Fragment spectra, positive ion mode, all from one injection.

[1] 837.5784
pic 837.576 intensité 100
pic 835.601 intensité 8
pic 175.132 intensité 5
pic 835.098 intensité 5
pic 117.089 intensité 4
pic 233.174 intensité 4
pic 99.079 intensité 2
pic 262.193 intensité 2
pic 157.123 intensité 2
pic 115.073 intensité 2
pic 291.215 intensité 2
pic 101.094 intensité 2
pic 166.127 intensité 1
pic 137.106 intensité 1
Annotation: Unassigned. Retention time: 504 s.

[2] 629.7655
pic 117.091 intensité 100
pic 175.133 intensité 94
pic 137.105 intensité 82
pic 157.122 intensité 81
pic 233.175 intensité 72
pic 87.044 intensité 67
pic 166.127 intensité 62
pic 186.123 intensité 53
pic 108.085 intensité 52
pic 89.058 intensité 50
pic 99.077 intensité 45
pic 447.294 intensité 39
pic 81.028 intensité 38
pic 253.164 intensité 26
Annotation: Fragments with one fitting formula: 87.044 C4H7O2+. Retention time: 505 s.

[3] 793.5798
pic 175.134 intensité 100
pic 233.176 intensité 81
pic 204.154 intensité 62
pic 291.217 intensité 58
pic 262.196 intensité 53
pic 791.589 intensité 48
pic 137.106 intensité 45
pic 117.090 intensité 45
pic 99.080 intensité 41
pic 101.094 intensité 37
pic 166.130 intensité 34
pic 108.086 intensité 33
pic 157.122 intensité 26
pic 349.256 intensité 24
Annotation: Fragments with one fitting formula: 157.122 C9H17O2+, 137.106 C8H13N2+. Retention time: 506 s.

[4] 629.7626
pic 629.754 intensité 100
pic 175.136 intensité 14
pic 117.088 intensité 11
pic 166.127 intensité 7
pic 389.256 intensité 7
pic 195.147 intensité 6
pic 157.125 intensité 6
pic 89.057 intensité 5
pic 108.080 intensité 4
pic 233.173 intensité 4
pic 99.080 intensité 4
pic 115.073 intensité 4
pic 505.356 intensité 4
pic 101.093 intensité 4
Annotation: Fragments with one fitting formula: 108.080 C7H10N+. Retention time: 506 s.

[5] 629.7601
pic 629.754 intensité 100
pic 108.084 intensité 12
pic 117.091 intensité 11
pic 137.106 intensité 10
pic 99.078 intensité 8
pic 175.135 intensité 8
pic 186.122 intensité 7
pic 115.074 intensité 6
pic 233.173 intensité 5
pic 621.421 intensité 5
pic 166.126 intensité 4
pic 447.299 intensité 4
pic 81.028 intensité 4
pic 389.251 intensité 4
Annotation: Fragments with one fitting formula: 117.091 C6H13O2+. Retention time: 507 s.

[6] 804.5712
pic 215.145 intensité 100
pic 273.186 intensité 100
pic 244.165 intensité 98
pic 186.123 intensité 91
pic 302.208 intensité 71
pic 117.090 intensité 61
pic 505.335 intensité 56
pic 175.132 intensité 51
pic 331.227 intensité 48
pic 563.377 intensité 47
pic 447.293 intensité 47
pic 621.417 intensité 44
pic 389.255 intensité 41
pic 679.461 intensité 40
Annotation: Unassigned. Retention time: 508 s.

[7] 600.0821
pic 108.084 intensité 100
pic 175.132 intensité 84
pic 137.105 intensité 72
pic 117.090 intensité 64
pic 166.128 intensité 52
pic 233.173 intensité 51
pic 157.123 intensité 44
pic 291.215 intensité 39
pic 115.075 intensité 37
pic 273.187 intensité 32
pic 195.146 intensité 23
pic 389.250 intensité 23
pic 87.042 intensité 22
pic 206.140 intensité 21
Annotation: Fragments with one fitting formula: 157.123 C9H17O2+. Retention time: 509 s.

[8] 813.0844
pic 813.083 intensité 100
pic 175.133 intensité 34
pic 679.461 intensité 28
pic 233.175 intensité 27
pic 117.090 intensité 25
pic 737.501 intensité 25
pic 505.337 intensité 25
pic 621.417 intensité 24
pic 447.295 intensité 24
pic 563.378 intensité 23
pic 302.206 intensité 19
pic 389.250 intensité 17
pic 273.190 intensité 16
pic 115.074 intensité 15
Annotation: No annotation. Retention time: 510 s.

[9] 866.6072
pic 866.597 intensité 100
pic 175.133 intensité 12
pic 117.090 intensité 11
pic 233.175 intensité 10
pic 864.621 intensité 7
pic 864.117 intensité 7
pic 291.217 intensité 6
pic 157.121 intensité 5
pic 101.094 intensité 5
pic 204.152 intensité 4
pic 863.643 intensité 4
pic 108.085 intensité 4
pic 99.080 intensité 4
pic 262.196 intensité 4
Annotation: No confident match or formula. Retention time: 512 s.

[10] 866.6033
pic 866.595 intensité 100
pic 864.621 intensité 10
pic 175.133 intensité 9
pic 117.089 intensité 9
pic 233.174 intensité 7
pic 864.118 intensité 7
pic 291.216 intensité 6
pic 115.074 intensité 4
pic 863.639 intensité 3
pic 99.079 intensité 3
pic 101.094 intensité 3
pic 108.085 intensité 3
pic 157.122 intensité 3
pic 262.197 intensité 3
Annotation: Fragments with one fitting formula: 157.122 C9H17O2+. Retention time: 512 s.

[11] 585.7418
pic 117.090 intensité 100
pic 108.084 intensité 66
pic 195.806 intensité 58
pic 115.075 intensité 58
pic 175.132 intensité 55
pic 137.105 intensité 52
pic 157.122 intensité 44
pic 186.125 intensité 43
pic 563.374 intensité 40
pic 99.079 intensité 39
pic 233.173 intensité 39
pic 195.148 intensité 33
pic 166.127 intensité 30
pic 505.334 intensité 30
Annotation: Fragments with one fitting formula: 157.122 C9H17O2+, 115.075 C6H11O2+. Retention time: 513 s.

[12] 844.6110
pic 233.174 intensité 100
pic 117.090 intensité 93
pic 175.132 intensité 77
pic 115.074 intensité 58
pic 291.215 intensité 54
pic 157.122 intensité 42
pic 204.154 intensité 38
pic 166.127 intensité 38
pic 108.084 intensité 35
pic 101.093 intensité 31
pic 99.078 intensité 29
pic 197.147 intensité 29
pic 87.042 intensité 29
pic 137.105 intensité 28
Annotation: Fragments with one fitting formula: 157.122 C9H17O2+. Retention time: 514 s.

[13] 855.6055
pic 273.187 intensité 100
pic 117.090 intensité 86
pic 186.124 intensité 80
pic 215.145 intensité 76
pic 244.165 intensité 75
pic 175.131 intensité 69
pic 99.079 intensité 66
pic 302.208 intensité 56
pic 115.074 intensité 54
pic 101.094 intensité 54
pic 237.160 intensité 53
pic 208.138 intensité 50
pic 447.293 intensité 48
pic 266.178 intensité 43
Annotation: No annotation. Retention time: 515 s.

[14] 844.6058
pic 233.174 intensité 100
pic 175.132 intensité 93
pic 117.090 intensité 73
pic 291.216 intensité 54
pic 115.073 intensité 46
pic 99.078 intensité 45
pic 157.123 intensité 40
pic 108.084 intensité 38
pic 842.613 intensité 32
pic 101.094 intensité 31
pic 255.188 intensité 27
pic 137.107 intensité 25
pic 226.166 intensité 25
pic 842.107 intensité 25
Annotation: Fragments with one fitting formula: 157.123 C9H17O2+, 137.107 C8H13N2+. Retention time: 515 s.

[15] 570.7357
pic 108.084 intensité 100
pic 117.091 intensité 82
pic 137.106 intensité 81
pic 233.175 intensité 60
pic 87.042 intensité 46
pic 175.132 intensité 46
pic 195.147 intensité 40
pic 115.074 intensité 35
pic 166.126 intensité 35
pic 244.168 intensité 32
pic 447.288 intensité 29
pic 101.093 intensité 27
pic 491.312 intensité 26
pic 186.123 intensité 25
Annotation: Fragments with one fitting formula: 137.106 C8H13N2+, 117.091 C6H13O2+. Retention time: 516 s.

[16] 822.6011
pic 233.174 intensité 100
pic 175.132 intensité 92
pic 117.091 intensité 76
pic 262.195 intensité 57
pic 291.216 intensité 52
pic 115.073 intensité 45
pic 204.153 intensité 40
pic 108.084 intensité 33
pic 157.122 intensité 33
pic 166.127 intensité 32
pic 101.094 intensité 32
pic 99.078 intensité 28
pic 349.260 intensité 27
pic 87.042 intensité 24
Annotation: Tentative composition C47H85NO8P+. This scan alone may not settle the call. Retention time: 518 s.

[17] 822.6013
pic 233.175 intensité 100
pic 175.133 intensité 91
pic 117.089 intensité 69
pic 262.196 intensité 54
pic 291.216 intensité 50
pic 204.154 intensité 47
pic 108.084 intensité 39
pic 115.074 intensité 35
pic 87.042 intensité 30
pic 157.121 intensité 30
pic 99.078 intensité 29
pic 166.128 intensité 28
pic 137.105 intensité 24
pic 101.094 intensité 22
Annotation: Tentative composition C47H85NO8P+. This scan alone may not settle the call. Retention time: 519 s.

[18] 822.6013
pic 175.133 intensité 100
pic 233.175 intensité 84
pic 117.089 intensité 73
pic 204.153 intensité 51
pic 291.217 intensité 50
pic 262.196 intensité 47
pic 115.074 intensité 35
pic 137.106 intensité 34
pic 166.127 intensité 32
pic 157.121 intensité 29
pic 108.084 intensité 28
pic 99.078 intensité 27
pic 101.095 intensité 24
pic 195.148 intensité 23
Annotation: Tentative composition C47H85NO8P+. This scan alone may not settle the call. Retention time: 519 s.

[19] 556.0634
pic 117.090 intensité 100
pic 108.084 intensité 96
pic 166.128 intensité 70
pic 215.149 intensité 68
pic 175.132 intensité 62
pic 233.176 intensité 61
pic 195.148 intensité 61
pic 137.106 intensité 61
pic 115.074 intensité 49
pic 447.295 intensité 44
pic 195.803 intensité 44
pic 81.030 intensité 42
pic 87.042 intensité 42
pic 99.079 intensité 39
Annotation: Fragments with one fitting formula: 137.106 C8H13N2+. Retention time: 519 s.

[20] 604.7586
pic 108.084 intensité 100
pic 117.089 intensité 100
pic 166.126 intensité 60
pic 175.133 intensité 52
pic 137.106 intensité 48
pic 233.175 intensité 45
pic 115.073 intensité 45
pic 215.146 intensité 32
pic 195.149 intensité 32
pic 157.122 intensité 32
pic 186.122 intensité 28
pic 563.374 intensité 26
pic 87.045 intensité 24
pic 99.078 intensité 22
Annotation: Fragments with one fitting formula: 157.122 C9H17O2+. Retention time: 520 s.

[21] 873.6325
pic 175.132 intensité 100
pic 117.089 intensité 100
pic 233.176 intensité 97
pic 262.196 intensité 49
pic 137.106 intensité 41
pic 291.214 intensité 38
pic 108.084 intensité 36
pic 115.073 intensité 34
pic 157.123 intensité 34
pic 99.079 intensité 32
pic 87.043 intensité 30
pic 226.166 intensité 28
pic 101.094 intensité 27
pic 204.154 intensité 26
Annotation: Not annotated. Retention time: 524 s.

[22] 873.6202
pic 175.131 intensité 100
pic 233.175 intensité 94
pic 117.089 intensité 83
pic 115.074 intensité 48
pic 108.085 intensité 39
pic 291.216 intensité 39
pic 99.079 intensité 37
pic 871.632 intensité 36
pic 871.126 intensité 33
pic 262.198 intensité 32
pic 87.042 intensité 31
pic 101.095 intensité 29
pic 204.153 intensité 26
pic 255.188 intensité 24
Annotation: Not annotated. Retention time: 526 s.

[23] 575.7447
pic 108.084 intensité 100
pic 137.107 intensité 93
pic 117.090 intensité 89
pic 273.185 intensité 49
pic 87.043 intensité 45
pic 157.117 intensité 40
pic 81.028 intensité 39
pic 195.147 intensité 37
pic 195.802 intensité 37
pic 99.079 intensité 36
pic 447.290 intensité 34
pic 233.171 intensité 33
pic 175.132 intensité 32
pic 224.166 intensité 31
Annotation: Fragments with one fitting formula: 137.107 C8H13N2+, 87.043 C4H7O2+. Retention time: 527 s.

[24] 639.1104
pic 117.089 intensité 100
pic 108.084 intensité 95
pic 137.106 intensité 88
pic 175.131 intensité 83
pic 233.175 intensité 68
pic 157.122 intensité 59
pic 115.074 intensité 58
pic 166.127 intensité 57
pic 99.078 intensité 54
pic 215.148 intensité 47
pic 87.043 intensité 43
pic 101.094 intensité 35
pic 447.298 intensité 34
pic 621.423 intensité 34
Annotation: Fragments with one fitting formula: 157.122 C9H17O2+. Retention time: 529 s.

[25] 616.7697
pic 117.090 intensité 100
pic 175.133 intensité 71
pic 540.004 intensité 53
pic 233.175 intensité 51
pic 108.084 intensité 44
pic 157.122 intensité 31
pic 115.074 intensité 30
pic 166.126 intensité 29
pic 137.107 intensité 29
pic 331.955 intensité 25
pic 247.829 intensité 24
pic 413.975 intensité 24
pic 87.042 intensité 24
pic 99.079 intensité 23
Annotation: Fragments with one fitting formula: 157.122 C9H17O2+, 137.107 C8H13N2+. Retention time: 532 s.

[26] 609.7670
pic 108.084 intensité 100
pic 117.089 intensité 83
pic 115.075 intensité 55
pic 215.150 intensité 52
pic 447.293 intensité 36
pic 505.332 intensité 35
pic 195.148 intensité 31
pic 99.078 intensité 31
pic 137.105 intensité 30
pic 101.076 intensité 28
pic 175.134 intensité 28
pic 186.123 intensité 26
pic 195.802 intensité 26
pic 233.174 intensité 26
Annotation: Unknown. Retention time: 533 s.

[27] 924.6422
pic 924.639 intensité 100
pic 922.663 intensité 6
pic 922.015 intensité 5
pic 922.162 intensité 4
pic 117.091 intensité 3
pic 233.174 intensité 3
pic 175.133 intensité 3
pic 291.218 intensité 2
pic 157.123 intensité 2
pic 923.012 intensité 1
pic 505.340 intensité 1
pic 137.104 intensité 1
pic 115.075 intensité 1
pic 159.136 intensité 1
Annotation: Fragments with one fitting formula: 117.091 C6H13O2+, 115.075 C6H11O2+. Retention time: 534 s.

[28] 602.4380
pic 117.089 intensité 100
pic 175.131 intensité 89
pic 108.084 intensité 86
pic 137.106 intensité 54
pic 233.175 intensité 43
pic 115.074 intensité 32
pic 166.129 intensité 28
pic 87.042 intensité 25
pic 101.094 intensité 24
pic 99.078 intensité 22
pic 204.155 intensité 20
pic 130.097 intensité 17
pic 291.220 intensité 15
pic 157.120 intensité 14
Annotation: Fragments with one fitting formula: 137.106 C8H13N2+, 130.097 C5H12N3O+. Retention time: 535 s.

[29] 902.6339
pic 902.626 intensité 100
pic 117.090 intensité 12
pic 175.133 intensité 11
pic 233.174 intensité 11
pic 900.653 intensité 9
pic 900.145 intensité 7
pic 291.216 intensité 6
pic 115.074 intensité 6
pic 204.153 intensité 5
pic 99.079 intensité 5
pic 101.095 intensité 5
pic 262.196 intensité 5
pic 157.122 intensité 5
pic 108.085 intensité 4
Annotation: Fragments with one fitting formula: 157.122 C9H17O2+. Retention time: 537 s.
